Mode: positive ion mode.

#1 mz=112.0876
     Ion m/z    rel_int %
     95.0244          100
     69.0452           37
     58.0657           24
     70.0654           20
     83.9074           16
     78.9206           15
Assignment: Ion C5H10N3+, likely [M+H]+ of C5H9N3; structure open. tR 9.6 min.

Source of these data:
Organism or sample type: Mus musculus
Instrument: Q Exactive
Study design: Fecal metabolomes of mice made hyperglycemic with streptozotocin or given a sham vehicle, then treated with antibiotic. The study asks how hyperglycemia affects gut metabolome resilience to antibiotic treatment.
Method: Q Exactive
Strain: C57BL/6J
Material: feces
Project: Hyperglycemic Gut Antibiotic Resilience
Accession: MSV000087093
